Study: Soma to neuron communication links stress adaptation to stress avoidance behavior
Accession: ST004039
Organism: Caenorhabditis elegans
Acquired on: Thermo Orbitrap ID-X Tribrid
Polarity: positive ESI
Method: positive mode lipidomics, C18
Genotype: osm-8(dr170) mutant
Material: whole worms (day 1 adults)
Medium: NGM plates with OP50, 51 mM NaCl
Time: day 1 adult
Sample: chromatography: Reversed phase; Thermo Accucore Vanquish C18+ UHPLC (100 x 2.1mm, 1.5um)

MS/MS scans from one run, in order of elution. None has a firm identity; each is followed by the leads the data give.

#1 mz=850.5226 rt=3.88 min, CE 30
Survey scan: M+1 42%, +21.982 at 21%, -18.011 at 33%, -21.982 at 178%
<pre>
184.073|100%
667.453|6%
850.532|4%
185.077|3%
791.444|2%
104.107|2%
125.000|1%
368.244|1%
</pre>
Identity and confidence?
Best ion formula, uncertain: C46H77NO11P+.
Fragment ions: m/z 667.453 C34H68O10P+ (C12H9NO lost); m/z 184.073 C5H15NO4P+

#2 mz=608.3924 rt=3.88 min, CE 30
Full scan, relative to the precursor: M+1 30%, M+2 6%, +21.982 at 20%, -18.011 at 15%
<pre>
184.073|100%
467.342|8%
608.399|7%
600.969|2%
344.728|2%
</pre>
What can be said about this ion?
Probably PC 22:1;O, C30H59NO9P, as [M]+.
Fragment ions: m/z 184.073 C5H15NO4P+

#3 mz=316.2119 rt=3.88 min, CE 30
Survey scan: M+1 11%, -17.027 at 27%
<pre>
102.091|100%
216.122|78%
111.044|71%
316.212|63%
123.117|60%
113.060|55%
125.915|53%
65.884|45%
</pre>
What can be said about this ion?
Tentatively COC(=O)CCC(=O)OCCN1C(C)(C)CC(O)CC1(C)C (C16H29NO5, [M+H]+).
Fragment ions: m/z 316.212 precursor; m/z 216.122 C10H18NO4+ (C6H12O lost); m/z 123.117 C9H15+ (C7H15NO5 lost); m/z 113.060 C6H9O2+; m/z 111.044 C6H7O2+; m/z 102.091 C5H12NO+
Structure candidates for C16H29NO5 [M+H]+, most likely first: COC(=O)CCC(=O)OCCN1C(C)(C)CC(O)CC1(C)C 0.63; something else 0.37

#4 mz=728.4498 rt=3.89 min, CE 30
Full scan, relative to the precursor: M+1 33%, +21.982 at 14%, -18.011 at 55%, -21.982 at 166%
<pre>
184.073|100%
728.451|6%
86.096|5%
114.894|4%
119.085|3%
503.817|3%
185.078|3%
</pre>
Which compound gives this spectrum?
Best ion formula, uncertain: C36H68NNaO10P+. This ion alone may not settle the call.
Fragment ions: m/z 728.451 precursor; m/z 86.096 C5H12N+

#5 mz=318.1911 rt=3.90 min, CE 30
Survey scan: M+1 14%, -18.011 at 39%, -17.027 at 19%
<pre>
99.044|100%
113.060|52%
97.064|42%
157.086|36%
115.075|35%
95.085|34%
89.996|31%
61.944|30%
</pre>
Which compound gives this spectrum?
Likely formula C15H24O6 ([M+NH4]+, ion C15H28NO6+).
Fragment ions: m/z 157.086 C8H13O3+ (C7H15NO3 lost); m/z 115.075 C6H11O2+; m/z 113.060 C6H9O2+; m/z 99.044 C5H7O2+; m/z 97.064 C6H9O+; m/z 95.085 C7H11+

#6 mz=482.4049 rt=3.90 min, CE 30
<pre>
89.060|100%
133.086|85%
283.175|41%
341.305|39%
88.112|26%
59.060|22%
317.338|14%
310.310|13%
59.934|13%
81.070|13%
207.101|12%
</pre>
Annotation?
Best ion formula, uncertain: C25H56NO7+. The spectrum may be mixed.
Fragment ions: m/z 283.175 C12H27O7+ (C13H29N lost); m/z 81.070 C6H9+

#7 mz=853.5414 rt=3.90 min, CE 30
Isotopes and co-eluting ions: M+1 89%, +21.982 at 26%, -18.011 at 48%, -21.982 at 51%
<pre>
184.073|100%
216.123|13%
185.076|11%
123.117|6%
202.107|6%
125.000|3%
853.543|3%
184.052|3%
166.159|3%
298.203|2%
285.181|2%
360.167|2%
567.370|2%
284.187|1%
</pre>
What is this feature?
Best ion formula, uncertain: C46H79NO11P+. Likely class: Glycerophospholipids. What was isolated is the M+1 isotope of that ion.

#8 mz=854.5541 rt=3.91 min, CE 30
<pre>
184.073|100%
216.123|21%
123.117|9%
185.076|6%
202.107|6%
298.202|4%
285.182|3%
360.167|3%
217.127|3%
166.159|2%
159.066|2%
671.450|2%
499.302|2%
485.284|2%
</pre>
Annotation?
Best ion formula, uncertain: C46H81NO11P+. The spectrum may be mixed.
Fragment ions: m/z 216.123 C10H18NO4+; m/z 202.107 C9H16NO4+; m/z 184.073 C5H15NO4P+; m/z 123.117 C9H15+

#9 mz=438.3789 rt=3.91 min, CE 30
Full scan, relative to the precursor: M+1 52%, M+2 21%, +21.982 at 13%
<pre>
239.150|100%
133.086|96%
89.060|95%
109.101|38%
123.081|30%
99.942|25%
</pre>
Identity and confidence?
Likely formula C23H48O6 ([M+NH4]+, ion C23H52NO6+). Likely class: Organooxygen compounds.
Fragment ions: m/z 123.081 C8H11O+; m/z 109.101 C8H13+
Structure candidates for C23H48O6 [M+NH4]+, most likely first: 2-[2-[2-[2-(2-tridecoxyethoxy)ethoxy]ethoxy]ethoxy]ethanol, CCCCCCCCCCCCCOCCOCCOCCOCCOCCO 0.13; CCCCCCCCCCCC(C)OCCOCCOCCOCCOCCO (in silico) 0.08; CCCCCCCC(CCCCC)OCCOCCOCCOCCOCCO 0.03; something else 0.76

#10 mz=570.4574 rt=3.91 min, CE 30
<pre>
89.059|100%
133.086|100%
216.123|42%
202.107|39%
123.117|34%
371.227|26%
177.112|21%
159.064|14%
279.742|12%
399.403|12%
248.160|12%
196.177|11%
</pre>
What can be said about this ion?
The ion is C29H64NO9+. A better scan would help confirm this. The spectrum may be mixed.
Fragment ions: m/z 371.227 C16H35O9+ (C13H29N lost); m/z 216.123 C10H18NO4+; m/z 202.107 C9H16NO4+; m/z 177.112 C8H17O4+; m/z 159.064 C7H11O4+; m/z 133.086 C6H13O3+; m/z 123.117 C9H15+; m/z 89.059 C4H9O2+

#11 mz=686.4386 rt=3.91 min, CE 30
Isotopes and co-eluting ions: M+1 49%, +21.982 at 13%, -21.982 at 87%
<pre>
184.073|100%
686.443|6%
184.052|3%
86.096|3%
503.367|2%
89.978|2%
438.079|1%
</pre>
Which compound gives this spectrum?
Probably PS O-30:4, C36H64NO9P, as [M+H]+.
Fragment ions: m/z 686.443 precursor; m/z 184.073 C5H15NO4P+

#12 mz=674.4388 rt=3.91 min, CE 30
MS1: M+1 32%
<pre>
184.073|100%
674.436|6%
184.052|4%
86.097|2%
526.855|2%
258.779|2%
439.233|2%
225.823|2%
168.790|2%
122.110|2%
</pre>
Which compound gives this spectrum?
A weak lead: PS O-29:3, C35H64NO9P, [M+H]+.
Fragment ions: m/z 674.436 precursor; m/z 184.073 C5H15NO4P+

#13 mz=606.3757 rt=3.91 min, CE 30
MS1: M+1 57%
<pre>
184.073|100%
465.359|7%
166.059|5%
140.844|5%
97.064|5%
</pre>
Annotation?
Best ion formula, uncertain: C30H57NO9P+.
Fragment ions: m/z 184.073 C5H15NO4P+; m/z 97.064 C6H9O+

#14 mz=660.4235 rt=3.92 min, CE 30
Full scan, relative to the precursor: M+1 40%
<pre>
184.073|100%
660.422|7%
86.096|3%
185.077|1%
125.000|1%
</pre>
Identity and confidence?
A weak lead: PS O-28:3, C34H62NO9P, [M+H]+. A better scan would help confirm this.
Fragment ions: m/z 660.422 precursor; m/z 184.073 C5H15NO4P+

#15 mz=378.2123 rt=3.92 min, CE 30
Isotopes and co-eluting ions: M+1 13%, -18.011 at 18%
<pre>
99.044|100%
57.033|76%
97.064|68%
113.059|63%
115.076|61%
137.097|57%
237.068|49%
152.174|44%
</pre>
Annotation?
Likely formula C17H28O8 ([M+NH4]+, ion C17H32NO8+). A better scan would help confirm this.
Fragment ions: m/z 115.076 C6H11O2+; m/z 113.059 C6H9O2+; m/z 99.044 C5H7O2+; m/z 97.064 C6H9O+; m/z 57.033 C3H5O+
Structure candidates for C17H28O8 [M+NH4]+, most likely first: C(OCC(COCC1CO1)(COCC1CO1)COCC1CO1)C1CO1 0.34; CCC(=O)OCC(COC(=O)CC)(COC(=O)CC)COC(=O)CC 0.05; something else 0.61

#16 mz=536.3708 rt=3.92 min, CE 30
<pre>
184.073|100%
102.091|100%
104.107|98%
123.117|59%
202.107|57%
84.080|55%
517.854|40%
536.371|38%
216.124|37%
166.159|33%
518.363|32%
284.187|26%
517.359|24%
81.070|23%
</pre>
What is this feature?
Likely formula C27H54NO7P ([M+H]+, ion C27H55NO7P+). Likely class: Glycerophospholipids. The spectrum may be mixed.
Fragment ions: m/z 536.371 precursor; m/z 202.107 C9H16NO4+; m/z 184.073 C5H15NO4P+; m/z 166.159 C11H20N+; m/z 123.117 C9H15+; m/z 104.107 C5H14NO+; m/z 102.091 C5H12NO+; m/z 84.080 C5H10N+; m/z 81.070 C6H9+

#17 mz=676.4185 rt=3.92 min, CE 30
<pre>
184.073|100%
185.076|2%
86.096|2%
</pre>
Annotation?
Probably PC 26:3;O2, C34H62NO10P, as [M+H]+. The spectrum may be mixed.
Fragment ions: m/z 184.073 C5H15NO4P+

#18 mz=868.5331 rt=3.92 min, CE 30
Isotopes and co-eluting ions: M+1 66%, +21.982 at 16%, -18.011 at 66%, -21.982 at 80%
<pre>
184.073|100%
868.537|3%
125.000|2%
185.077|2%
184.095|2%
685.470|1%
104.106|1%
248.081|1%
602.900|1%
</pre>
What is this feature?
Best ion formula, uncertain: C46H79NO12P+.
Fragment ions: m/z 868.537 precursor; m/z 184.073 C5H15NO4P+

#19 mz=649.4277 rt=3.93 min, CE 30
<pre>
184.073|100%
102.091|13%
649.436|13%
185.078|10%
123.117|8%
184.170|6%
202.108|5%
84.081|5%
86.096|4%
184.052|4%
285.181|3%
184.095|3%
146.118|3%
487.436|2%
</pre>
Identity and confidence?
Small ions: 123.117 C9H15+, 102.091 C5H12NO+.

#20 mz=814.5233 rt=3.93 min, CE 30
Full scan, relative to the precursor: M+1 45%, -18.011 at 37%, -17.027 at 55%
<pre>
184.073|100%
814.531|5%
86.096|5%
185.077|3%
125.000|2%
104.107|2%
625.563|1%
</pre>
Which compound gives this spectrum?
Best ion formula, uncertain: C43H77NO11P+.
Fragment ions: m/z 814.531 precursor; m/z 184.073 C5H15NO4P+; m/z 86.096 C5H12N+

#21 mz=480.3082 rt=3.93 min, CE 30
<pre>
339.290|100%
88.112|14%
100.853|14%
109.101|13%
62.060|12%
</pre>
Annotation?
Probably LPE 18:1, C23H46NO7P, as [M+H]+. The spectrum may be mixed.
Fragment ions: m/z 339.290 C21H39O3+ (C2H8NO4P lost); m/z 109.101 C8H13+; m/z 88.112 C5H14N+; m/z 62.060 C2H8NO+

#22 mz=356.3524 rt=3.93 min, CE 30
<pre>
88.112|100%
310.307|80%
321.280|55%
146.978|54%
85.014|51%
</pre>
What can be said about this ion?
Best ion formula, uncertain: C22H46NO2+. Some main peaks are unassigned, so the spectrum may be mixed. The spectrum may be mixed.

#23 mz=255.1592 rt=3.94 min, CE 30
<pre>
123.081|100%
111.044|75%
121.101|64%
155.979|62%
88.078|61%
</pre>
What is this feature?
Best ion formula, uncertain: C14H23O4+. A better scan would help confirm this. The spectrum may be mixed.
Fragment ions: m/z 123.081 C8H11O+ (C6H12O3 lost); m/z 121.101 C9H13+ (C5H10O4 lost); m/z 111.044 C6H7O2+ (C8H16O2 lost)

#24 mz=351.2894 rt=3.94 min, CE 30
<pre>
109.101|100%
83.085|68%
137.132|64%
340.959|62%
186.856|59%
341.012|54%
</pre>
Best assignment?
The ion is C22H39O3+. A better scan would help confirm this. The spectrum may be mixed.
Fragment ions: m/z 137.132 C10H17+; m/z 109.101 C8H13+; m/z 83.085 C6H11+
Structure candidates for C22H38O3 [M+H]+, most likely first: 13-(3,4-dimethyl-5-propylfuran-2-yl)-tridecanoic acid, CCCc1oc(CCCCCCCCCCCCC(=O)O)c(C)c1C 0.15; 3-octadec-1-en-3-yloxolane-2,5-dione, C=CC(CCCCCCCCCCCCCCC)C1CC(=O)OC1=O 0.04; something else 0.81

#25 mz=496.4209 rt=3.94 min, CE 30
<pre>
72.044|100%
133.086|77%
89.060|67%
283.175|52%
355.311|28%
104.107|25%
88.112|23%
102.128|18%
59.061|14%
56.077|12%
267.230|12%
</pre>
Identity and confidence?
Best ion formula, uncertain: C26H58NO7+. A better scan would help confirm this. The spectrum may be mixed.
Fragment ions: m/z 283.175 C12H27O7+; m/z 267.230 C17H31O2+

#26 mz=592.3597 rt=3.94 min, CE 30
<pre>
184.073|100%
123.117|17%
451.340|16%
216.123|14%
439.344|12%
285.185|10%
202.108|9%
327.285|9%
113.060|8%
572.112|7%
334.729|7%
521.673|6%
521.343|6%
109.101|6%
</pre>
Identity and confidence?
Small ions: 123.117 C9H15+, 113.060 C6H9O2+, 109.101 C8H13+. The spectrum may be mixed.

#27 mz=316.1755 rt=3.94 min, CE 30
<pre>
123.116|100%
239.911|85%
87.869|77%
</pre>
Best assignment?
Best ion formula, uncertain: C15H26NO6+. A better scan would help confirm this. The spectrum may be mixed.

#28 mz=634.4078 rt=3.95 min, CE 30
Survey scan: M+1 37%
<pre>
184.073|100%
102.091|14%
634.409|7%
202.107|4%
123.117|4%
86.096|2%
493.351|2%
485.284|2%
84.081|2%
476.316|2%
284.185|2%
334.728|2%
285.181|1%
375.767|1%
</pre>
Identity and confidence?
Likely formula C32H60NO9P ([M+H]+, ion C32H61NO9P+). Likely class: Glycerophospholipids.
Fragment ions: m/z 634.409 precursor; m/z 202.107 C9H16NO4+; m/z 184.073 C5H15NO4P+; m/z 102.091 C5H12NO+

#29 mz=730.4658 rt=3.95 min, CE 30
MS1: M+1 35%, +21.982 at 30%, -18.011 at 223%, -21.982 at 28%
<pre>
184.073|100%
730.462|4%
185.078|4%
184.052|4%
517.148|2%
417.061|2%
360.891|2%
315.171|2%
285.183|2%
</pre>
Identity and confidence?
Likely formula C38H68NO10P ([M+H]+, ion C38H69NO10P+).
Fragment ions: m/z 730.462 precursor; m/z 184.073 C5H15NO4P+
